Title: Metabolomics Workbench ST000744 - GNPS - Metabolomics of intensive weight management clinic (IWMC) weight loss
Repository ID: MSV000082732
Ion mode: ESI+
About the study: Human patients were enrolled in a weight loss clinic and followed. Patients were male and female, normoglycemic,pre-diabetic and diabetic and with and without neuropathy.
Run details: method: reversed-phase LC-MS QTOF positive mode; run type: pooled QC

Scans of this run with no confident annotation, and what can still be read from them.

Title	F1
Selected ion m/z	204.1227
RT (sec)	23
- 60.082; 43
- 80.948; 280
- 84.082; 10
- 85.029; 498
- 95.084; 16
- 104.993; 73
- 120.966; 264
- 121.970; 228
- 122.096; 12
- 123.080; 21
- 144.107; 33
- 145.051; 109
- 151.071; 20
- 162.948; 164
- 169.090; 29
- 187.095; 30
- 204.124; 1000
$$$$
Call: Composition C9H18NO4+; not identified further.

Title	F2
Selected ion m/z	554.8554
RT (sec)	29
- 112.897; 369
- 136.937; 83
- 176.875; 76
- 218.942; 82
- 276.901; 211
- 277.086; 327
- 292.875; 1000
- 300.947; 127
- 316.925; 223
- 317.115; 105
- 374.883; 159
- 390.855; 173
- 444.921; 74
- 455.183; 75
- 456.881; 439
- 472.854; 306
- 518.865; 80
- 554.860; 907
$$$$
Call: Likely inorganic or metal-containing ion. Estimated probability 0.80.

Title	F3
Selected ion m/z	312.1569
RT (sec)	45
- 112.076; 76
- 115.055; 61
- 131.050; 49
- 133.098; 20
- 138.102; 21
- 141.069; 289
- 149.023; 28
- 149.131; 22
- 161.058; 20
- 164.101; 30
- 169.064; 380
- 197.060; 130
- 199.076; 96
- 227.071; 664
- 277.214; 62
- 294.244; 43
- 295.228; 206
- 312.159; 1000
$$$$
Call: Tentatively Piperettine, O=C(C=CC=CC=Cc1ccc2c(c1)OCO2)N1CCCCC1 (C19H21NO3, [M+H]+). Likely class: Benzodioxoles. Estimated probability 0.70.
Chance of each structure for C19H21NO3 [M+H]+: 0.70 Piperettine, O=C(C=CC=CC=Cc1ccc2c(c1)OCO2)N1CCCCC1; 0.30 other
Assigned peaks: 112.076 C6H10NO+; 115.055 C9H7+ loss of C10H15NO3; 141.069 C11H9+ loss of C8H13NO3; 149.023 C8H5O3+ loss of C11H17N; 169.064 C12H9O+ loss of C7H13NO2; 197.060 C13H9O2+ loss of C6H13NO; 199.076 C13H11O2+ loss of C6H11NO; 227.071 C14H11O3+ loss of C5H11N; 312.159 C19H22NO3+ precursor

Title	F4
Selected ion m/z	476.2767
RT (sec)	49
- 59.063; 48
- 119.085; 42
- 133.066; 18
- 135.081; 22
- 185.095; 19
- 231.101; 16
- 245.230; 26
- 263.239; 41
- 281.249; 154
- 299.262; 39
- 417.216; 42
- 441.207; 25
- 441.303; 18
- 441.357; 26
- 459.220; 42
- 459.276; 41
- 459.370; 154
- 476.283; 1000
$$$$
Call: Low-mass fragments fit 135.081 C9H11O+, 119.085 C9H11+.

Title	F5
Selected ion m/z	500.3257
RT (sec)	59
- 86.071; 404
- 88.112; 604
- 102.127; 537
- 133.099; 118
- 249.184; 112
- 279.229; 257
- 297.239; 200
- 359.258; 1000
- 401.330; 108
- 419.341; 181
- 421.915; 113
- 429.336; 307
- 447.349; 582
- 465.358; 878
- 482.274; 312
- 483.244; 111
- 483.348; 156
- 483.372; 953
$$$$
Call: Low-mass fragments fit 102.127 C6H16N+, 88.112 C5H14N+.

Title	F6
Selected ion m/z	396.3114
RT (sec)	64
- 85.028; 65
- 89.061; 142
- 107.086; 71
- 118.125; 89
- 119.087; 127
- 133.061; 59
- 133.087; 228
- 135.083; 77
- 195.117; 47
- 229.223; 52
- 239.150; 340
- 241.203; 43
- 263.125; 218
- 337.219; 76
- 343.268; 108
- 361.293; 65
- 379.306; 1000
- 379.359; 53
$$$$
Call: Low-mass fragments fit 107.086 C8H11+, 89.061 C4H9O2+, 85.028 C4H5O2+.

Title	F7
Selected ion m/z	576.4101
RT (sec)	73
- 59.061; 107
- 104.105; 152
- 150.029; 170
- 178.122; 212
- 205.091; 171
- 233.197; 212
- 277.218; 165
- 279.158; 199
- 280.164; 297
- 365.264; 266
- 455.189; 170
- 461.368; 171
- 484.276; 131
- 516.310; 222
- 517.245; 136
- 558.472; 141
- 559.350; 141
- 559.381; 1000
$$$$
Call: Neutral losses: NH3 to 559.381. Low-mass fragments fit 150.029 C6H4N3O2+, 59.061 C2H7N2+.

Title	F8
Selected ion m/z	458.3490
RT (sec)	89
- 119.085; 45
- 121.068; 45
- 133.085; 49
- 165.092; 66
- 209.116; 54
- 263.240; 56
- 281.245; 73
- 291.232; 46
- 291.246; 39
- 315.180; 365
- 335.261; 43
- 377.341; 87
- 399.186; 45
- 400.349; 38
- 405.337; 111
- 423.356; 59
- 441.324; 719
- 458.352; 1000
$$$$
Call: Low-mass fragments fit 119.085 C9H11+.

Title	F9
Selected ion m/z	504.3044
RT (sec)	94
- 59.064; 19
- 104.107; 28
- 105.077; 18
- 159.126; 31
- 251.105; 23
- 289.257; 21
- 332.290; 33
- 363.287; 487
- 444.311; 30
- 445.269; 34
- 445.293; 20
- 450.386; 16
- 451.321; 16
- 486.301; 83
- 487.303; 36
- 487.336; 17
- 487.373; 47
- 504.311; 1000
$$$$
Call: Neutral losses: C2H8NO4P to 363.287. Low-mass fragments fit 104.107 C5H14NO+.

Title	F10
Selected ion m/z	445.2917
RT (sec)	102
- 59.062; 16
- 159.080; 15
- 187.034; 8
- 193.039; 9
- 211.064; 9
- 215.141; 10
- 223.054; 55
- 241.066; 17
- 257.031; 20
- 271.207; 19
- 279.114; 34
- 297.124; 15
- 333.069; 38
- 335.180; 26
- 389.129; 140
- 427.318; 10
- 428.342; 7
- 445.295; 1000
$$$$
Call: Tentative composition C22H46KO6+. Another ion of the same compound would help confirm this.

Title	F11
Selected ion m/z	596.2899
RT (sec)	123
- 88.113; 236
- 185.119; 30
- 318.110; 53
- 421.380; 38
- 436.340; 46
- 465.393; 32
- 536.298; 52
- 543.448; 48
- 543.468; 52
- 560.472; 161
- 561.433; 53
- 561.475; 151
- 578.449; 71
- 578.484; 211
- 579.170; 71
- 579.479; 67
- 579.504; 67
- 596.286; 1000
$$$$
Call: Low-mass fragments fit 88.113 C5H14N+.

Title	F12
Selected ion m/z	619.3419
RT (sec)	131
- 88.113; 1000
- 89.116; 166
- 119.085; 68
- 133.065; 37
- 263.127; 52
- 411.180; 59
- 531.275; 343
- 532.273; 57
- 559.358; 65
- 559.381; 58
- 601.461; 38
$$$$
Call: Low-mass fragments fit 119.085 C9H11+, 88.113 C5H14N+.

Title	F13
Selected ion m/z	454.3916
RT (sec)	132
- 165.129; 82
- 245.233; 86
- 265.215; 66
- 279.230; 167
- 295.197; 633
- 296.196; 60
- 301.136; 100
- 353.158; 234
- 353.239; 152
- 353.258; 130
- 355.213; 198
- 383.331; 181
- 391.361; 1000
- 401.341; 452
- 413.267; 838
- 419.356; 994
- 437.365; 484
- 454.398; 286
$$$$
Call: Neutral losses: NH3 to 437.365, H2O + NH3 to 419.356.

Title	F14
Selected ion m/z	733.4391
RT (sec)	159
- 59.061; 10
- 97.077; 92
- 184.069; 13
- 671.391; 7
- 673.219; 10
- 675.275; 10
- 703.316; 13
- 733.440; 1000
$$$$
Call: Low-mass fragments fit 97.077 C5H9N2+, 59.061 C2H7N2+.

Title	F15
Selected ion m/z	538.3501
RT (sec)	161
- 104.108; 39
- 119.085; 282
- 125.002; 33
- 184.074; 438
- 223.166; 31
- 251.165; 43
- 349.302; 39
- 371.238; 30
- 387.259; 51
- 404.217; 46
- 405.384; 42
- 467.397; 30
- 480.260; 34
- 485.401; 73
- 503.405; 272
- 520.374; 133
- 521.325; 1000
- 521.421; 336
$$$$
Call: Neutral losses: NH3 to 521.325. Low-mass fragments fit 119.085 C9H11+.

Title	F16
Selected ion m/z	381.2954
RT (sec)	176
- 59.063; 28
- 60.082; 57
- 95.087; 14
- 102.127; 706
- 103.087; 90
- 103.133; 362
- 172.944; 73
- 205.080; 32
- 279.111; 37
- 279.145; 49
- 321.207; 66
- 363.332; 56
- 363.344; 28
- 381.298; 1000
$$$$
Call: Low-mass fragments fit 103.087 C4H11N2O+, 102.127 C6H16N+, 60.082 C3H10N+.

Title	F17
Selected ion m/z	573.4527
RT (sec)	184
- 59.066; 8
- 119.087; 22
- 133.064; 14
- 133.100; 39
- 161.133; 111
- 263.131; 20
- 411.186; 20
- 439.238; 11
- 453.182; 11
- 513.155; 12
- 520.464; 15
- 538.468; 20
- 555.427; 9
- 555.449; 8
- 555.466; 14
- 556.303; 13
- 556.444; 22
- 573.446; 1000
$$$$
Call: Low-mass fragments fit 161.133 C12H17+, 119.087 C9H11+.

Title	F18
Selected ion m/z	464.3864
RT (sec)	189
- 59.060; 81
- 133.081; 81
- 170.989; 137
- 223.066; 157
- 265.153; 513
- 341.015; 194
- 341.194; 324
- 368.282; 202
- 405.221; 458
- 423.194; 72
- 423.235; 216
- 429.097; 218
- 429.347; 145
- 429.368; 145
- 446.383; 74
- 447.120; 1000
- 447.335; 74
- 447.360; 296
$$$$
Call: Neutral losses: NH3 to 447.360, H2O + NH3 to 429.347. Low-mass fragments fit 59.060 C2H7N2+.

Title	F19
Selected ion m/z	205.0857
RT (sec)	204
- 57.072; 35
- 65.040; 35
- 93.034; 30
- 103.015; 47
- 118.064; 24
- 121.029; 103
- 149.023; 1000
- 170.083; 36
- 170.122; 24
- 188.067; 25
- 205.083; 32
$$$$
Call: Tentative composition C12H13O3+. This spectrum alone may not be enough to confirm it. Estimated probability 0.56.
Chance of each structure for C12H14O4 [M+H-H2O]+: 0.44 Monobutyl phthalate, CCCCOC(=O)c1ccccc1C(=O)O; 0.56 other
Assigned peaks: 121.029 C7H5O2+ loss of C5H8O; 149.023 C8H5O3+ loss of C4H8

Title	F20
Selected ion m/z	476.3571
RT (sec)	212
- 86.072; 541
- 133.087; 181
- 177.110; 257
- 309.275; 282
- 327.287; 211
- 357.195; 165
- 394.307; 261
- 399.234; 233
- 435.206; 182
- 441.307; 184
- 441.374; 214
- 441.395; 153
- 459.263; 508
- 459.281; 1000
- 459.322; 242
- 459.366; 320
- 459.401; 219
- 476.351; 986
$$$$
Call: Not annotated.

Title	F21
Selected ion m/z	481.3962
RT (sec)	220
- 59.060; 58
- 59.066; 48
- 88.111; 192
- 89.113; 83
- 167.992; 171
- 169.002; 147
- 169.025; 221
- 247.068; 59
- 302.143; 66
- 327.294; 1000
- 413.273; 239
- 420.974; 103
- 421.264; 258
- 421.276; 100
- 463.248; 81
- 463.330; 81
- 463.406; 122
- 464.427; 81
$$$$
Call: Low-mass fragments fit 88.111 C5H14N+, 59.060 C2H7N2+.

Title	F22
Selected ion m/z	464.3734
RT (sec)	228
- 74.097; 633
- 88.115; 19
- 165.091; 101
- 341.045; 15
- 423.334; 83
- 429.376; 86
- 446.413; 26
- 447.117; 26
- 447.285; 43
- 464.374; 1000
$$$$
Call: Low-mass fragments fit 74.097 C4H12N+. Tentative formulas, best first: C28H50NO4+ (56% of fragment height).

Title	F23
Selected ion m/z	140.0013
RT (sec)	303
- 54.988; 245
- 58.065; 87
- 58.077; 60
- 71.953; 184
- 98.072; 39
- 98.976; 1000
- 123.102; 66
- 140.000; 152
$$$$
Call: Likely inorganic or metal-containing ion. Estimated probability 0.80.

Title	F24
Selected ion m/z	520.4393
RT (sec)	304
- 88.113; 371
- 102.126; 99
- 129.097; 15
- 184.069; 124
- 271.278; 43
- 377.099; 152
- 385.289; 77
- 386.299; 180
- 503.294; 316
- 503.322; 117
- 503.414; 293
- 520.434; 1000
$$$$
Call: Neutral losses: NH3 to 503.414. Low-mass fragments fit 88.113 C5H14N+.

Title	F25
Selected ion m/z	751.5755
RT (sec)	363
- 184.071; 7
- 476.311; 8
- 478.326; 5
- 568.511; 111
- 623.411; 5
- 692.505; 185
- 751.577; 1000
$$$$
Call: Composition C41H81N2NaO6P+; not identified further.
